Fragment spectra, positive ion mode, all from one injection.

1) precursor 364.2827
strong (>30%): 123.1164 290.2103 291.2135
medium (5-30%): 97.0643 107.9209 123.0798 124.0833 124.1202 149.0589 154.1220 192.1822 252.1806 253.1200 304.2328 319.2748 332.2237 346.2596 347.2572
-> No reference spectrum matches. No confident formula. By mass alone: 154.1220 C9H16NO+, 123.1164 C9H15+. Retention 11.5 min.

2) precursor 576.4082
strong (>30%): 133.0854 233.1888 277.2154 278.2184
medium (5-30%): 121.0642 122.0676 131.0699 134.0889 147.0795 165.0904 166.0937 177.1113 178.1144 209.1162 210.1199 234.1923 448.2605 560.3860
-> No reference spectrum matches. No confident formula. By mass alone: 133.0854 C6H13O3+, 131.0699 C6H11O3+, 121.0642 C8H9O+. Retention 11.5 min.

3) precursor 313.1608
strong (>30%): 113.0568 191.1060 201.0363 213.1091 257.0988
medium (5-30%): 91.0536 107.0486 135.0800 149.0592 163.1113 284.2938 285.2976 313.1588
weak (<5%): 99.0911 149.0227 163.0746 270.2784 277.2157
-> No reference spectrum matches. No confident formula. By mass alone: 163.1113 C11H15O+, 135.0800 C9H11O+, 91.0536 C7H7+. Retention 11.6 min.

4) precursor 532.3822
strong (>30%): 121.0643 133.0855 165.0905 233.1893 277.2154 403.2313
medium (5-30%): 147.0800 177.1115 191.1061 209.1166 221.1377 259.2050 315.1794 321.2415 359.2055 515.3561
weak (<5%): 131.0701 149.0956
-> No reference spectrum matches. No confident formula. By mass alone: 133.0855 C6H13O3+, 121.0643 C8H9O+. Retention 11.6 min.

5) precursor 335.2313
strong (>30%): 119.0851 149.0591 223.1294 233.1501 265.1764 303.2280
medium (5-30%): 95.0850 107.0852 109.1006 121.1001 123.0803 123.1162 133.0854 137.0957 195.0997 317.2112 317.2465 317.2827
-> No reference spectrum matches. No confident formula. By mass alone: 137.0957 C9H13O+, 133.0854 C6H13O3+, 123.1162 C9H15+, 123.0803 C8H11O+, 121.1001 C9H13+, 119.0851 C9H11+, 109.1006 C8H13+, 107.0852 C8H11+, 95.0850 C7H11+. Retention 11.7 min.

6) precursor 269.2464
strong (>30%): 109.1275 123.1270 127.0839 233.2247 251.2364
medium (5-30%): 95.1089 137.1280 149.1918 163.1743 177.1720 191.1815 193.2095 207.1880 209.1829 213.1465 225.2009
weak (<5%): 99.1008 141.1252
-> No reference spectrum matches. No confident formula. Retention 11.8 min.

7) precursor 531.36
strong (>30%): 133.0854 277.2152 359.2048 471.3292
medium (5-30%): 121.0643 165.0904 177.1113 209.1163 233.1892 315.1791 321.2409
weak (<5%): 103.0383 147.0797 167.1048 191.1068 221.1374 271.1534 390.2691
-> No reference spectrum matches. No confident formula. By mass alone: 133.0854 C6H13O3+, 121.0643 C8H9O+. Retention 11.8 min.

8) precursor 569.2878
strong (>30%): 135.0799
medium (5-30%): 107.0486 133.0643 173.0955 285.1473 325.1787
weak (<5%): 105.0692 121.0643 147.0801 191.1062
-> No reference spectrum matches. No confident formula. By mass alone: 135.0799 C9H11O+. Retention 11.9 min.

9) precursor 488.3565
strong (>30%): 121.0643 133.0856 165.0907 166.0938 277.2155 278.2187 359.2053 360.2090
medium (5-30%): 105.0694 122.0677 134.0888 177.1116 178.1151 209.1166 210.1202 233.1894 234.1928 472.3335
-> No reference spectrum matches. No confident formula. By mass alone: 133.0856 C6H13O3+, 121.0643 C8H9O+, 105.0694 C8H9+. Retention 12.0 min.

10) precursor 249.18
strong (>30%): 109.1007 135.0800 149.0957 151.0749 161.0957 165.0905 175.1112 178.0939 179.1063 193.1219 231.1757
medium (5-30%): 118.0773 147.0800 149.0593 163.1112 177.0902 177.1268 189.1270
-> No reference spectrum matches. No confident formula. By mass alone: 109.1007 C8H13+. Retention 12.2 min.

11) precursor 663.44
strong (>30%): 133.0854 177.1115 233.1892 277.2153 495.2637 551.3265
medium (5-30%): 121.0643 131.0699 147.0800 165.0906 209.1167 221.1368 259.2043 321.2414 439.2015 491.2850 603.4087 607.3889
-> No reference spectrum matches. No confident formula. By mass alone: 133.0854 C6H13O3+, 131.0699 C6H11O3+, 121.0643 C8H9O+. Retention 12.2 min.

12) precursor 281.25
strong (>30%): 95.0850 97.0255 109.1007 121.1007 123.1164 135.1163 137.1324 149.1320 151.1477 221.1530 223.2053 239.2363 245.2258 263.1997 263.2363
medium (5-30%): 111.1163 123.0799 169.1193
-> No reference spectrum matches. No confident formula. Retention 12.6 min.

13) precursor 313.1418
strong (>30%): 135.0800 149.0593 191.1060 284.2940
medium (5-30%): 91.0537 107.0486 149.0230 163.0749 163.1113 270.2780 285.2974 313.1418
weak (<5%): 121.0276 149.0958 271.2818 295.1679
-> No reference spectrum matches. No confident formula. By mass alone: 163.1113 C11H15O+, 135.0800 C9H11O+, 107.0486 C7H7O+, 91.0537 C7H7+. Retention 12.7 min.

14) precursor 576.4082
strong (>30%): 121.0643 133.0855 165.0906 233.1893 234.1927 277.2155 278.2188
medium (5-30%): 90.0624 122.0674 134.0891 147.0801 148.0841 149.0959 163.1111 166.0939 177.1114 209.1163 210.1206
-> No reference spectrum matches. No confident formula. By mass alone: 163.1111 C11H15O+, 149.0959 C10H13O+, 133.0855 C6H13O3+, 121.0643 C8H9O+. Retention 12.8 min.

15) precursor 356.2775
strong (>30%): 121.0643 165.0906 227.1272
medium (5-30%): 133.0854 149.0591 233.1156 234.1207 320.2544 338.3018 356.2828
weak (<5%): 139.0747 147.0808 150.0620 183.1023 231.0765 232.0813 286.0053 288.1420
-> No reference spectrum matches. No confident formula. By mass alone: 133.0854 C6H13O3+, 121.0643 C8H9O+. Retention 13.0 min.

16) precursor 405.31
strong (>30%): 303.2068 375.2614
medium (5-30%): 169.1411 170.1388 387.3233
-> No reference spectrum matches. No confident formula. By mass alone: 170.1388 C7H16N5+. Retention 13.2 min.

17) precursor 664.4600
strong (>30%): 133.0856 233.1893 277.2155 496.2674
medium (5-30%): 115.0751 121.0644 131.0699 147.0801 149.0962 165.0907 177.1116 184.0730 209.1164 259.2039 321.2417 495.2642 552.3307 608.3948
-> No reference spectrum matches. No confident formula. By mass alone: 149.0962 C10H13O+, 133.0856 C6H13O3+, 131.0699 C6H11O3+, 121.0644 C8H9O+, 115.0751 C6H11O2+. Retention 13.4 min.

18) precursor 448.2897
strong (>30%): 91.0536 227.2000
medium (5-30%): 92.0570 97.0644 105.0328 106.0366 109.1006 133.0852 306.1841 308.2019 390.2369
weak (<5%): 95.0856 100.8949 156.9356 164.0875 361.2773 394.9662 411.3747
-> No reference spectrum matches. No confident formula. By mass alone: 109.1006 C8H13+, 97.0644 C6H9O+, 91.0536 C7H7+. Retention 13.7 min.

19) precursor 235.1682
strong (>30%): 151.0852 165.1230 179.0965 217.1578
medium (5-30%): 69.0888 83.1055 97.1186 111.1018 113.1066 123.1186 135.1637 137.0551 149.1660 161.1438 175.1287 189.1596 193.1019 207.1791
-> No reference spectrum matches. No confident formula. By mass alone: 113.1066 C6H13N2+. Retention 13.7 min.

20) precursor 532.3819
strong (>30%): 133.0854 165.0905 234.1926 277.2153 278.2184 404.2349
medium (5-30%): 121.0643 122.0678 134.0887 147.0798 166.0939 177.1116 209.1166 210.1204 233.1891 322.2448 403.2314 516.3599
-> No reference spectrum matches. No confident formula. By mass alone: 133.0854 C6H13O3+, 121.0643 C8H9O+. Retention 13.8 min.

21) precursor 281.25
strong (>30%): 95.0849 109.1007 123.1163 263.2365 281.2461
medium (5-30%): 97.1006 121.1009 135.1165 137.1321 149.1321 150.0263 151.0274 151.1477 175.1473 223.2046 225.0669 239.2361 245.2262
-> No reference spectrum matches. No confident formula. Retention 13.9 min.

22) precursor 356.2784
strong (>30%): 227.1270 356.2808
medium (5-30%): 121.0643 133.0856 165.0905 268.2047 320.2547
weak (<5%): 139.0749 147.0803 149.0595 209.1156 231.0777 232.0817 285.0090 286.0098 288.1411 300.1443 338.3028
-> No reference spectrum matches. No confident formula. By mass alone: 133.0856 C6H13O3+, 121.0643 C8H9O+. Retention 14.0 min.

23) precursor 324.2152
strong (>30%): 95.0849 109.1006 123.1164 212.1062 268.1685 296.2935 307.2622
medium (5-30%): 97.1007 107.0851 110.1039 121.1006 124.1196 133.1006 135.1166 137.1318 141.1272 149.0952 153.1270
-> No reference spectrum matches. No confident formula. By mass alone: 153.1270 C10H17O+, 141.1272 C9H17O+, 137.1318 C10H17+, 135.1166 C10H15+, 133.1006 C10H13+, 123.1164 C9H15+, 121.1006 C9H13+, 109.1006 C8H13+, 107.0851 C8H11+, 97.1007 C7H13+, 95.0849 C7H11+. Retention 14.1 min.

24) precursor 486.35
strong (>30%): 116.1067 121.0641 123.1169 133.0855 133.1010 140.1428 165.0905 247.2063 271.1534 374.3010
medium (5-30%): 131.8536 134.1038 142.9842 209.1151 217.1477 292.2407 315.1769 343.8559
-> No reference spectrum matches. No confident formula. By mass alone: 140.1428 C9H18N+, 133.1010 C10H13+, 133.0855 C6H13O3+, 123.1169 C9H15+, 116.1067 C6H14NO+. Retention 14.3 min.

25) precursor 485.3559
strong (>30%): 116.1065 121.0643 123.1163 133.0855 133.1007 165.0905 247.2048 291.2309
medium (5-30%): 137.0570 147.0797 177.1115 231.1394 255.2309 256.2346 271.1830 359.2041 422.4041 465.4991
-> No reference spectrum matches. No confident formula. By mass alone: 133.1007 C10H13+, 133.0855 C6H13O3+, 123.1163 C9H15+, 121.0643 C8H9O+, 116.1065 C6H14NO+. Retention 14.5 min.

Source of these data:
Organism or sample type: Homo sapiens
Mass spectrometer: LTQ Orbitrap Velos
Material: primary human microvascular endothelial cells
Extract: MPLEx chloroform phase (lipids)
Treatment: icMERS-CoV infection
Method: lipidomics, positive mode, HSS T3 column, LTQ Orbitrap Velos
Time: 0 h
Data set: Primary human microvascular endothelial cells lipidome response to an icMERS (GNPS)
